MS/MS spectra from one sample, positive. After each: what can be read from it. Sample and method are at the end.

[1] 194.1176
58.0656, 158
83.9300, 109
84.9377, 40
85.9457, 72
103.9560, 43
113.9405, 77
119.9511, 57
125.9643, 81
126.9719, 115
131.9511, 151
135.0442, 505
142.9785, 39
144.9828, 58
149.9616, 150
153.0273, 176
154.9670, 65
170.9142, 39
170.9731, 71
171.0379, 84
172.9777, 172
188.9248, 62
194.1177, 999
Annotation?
Mass differences fit C3H9N to 135.0442. Ion C11H16NO2+, likely [M+H]+ of C11H15NO2; structure open. tR 0.0 min.

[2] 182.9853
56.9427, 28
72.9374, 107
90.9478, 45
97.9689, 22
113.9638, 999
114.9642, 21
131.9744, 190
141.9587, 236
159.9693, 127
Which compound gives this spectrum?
Reads as inorganic or metal-containing ion. tR 0.1 min.

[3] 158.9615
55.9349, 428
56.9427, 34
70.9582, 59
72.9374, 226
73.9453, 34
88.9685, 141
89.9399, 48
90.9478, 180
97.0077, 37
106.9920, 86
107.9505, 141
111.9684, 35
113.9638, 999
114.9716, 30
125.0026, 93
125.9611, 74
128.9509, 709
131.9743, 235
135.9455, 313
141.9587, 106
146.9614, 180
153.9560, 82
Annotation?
Reads as inorganic or metal-containing ion. tR 0.1 min.

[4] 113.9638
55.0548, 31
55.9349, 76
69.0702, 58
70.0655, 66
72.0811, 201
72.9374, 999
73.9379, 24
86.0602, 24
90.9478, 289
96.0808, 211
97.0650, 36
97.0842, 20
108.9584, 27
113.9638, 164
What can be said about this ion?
Likely iron adduct ion: FeC2H4NO+. This scan alone may not settle the call. tR 0.1 min.

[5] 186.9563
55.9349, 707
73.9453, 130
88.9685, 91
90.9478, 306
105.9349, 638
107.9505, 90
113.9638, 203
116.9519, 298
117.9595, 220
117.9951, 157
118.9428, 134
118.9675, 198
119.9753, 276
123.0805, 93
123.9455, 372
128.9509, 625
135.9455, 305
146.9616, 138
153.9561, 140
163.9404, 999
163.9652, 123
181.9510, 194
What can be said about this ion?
Reads as inorganic or metal-containing ion. tR 0.1 min.

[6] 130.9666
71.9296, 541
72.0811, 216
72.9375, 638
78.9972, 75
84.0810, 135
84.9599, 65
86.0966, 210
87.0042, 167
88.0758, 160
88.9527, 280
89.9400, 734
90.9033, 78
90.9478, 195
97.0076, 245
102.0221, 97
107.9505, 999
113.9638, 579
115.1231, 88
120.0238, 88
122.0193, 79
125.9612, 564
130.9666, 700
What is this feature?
Likely iron adduct ion: FeC2H5NO2+. tR 0.1 min.

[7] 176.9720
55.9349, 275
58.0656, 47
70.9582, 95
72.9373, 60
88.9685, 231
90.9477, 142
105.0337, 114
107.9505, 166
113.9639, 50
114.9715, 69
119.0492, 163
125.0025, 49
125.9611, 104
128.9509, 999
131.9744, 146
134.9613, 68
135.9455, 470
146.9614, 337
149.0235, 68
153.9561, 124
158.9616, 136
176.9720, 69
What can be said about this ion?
Reads as inorganic or metal-containing ion. tR 0.1 min.

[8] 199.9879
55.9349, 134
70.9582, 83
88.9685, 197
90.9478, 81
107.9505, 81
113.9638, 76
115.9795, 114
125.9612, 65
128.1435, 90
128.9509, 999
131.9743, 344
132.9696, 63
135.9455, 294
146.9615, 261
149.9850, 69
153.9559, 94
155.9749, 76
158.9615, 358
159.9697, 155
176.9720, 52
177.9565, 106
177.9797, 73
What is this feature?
Reads as inorganic or metal-containing ion. tR 0.1 min.

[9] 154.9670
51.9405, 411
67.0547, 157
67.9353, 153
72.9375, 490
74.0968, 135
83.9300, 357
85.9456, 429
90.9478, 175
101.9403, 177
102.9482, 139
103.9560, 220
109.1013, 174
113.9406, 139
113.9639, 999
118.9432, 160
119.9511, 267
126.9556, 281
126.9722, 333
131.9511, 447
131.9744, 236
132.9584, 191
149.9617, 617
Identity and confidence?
Reads as inorganic or metal-containing ion. tR 0.1 min.

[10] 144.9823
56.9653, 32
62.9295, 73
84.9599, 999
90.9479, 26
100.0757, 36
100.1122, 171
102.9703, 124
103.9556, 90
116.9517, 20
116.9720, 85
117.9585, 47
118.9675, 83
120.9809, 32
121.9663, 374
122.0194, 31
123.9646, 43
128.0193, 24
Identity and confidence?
Reads as inorganic or metal-containing ion. tR 0.1 min.

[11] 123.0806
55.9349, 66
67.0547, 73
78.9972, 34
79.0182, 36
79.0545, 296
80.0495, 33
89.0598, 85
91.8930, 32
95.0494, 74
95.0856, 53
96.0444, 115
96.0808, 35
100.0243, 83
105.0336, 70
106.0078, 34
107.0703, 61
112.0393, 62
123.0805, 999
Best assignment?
Mass differences fit CO to 95.0856, C2H4 to 95.0494. Ion C8H11O+, likely [M+H]+ of C8H10O; structure open. tR 0.1 min.

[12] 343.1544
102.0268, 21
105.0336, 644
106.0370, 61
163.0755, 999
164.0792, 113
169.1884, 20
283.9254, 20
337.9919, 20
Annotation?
[M+H]+ of C20H22O5; a weak lead is Di(propylene glycol) dibenzoate, CC(COCC(C)OC(=O)c1ccccc1)OC(=O)c1ccccc1 or something close to it. This scan alone may not settle the call. tR 0.1 min.
Possible structures for C20H22O5 [M+H]+ (probability): Di(propylene glycol) dibenzoate, CC(COCC(C)OC(=O)c1ccccc1)OC(=O)c1ccccc1, p=39%; 2-(2-benzoyloxypropoxy)propyl benzoate, CC(COC(=O)c1ccccc1)OCC(C)OC(=O)c1ccccc1, p=24%; 3-(3-benzoyloxypropoxy)propyl benzoate, O=C(OCCCOCCCOC(=O)c1ccccc1)c1ccccc1, p=10%; something else, p=27%

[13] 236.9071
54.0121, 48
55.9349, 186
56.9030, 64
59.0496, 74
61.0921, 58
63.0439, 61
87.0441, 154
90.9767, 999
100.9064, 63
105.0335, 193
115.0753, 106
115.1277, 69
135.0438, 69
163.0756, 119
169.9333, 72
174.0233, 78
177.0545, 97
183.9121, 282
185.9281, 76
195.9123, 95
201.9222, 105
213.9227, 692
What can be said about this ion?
Reads as inorganic or metal-containing ion. tR 0.1 min.

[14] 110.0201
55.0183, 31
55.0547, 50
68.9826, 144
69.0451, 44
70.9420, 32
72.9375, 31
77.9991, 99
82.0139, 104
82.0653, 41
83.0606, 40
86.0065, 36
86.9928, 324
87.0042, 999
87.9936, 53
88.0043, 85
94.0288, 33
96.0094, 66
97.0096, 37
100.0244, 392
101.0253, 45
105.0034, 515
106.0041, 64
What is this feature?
Likely magnesium adduct ion: MgC2H4N3O+. tR 0.1 min.

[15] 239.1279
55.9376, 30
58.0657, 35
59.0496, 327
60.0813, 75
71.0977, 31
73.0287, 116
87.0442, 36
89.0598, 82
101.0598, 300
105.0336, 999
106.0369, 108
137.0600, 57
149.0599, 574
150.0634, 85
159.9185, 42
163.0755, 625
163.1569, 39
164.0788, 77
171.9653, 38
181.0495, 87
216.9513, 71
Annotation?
Ion C13H19O4+, likely [M+H]+ of C13H18O4; structure open. tR 0.2 min.

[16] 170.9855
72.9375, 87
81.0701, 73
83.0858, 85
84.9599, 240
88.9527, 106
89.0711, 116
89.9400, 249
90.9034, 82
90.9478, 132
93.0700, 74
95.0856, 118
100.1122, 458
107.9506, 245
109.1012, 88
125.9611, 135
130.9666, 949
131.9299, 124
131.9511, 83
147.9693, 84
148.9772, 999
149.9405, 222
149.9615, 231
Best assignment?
Reads as inorganic or metal-containing ion. tR 0.2 min.

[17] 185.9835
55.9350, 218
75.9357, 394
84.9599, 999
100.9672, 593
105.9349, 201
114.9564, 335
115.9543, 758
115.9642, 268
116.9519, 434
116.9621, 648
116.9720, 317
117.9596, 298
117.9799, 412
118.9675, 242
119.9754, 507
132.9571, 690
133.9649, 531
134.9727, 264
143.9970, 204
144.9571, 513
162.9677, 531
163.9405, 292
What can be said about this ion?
Reads as inorganic or metal-containing ion. tR 0.2 min.

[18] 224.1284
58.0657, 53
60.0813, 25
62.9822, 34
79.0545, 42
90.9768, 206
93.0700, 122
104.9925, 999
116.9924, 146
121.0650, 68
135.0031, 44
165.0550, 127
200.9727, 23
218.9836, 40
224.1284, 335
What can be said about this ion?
Mass differences fit C3H9N to 165.0550. Tentative composition C12H18NO3+. This scan alone may not settle the call. Some main peaks are unassigned, so the spectrum may be mixed. tR 0.2 min.

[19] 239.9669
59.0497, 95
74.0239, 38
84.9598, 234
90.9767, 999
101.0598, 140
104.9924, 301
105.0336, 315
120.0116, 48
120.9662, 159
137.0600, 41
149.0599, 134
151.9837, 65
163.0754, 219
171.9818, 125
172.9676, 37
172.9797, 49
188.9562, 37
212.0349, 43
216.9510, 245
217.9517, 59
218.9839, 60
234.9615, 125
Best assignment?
Reads as inorganic or metal-containing ion. tR 0.2 min.

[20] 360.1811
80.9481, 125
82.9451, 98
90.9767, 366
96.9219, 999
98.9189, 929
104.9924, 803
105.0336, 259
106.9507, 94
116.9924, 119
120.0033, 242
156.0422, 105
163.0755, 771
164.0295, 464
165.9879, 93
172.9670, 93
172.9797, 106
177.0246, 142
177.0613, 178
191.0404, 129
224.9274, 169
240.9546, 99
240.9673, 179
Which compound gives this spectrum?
Tentative composition C20H26NO5+. This scan alone may not settle the call. Some main peaks are unassigned, so the spectrum may be mixed. tR 0.2 min.

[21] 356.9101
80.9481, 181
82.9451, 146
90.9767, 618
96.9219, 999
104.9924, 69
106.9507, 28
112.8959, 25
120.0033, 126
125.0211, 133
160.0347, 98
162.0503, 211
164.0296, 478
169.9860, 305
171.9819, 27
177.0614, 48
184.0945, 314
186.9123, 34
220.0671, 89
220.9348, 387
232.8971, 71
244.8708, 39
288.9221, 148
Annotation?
Reads as inorganic or metal-containing ion. This scan alone may not settle the call. tR 0.2 min.

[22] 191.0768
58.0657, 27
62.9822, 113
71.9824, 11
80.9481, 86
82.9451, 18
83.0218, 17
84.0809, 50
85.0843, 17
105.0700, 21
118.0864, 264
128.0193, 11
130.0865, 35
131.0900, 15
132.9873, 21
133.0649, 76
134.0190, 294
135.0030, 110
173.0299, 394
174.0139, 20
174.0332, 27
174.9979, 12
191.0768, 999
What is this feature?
Formula: undetermined. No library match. tR 0.2 min.

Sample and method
Source: Mus musculus
Acquired on: Q Exactive
Run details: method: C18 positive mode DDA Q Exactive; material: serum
Study: Maternal Infant Mouse Antibiotics
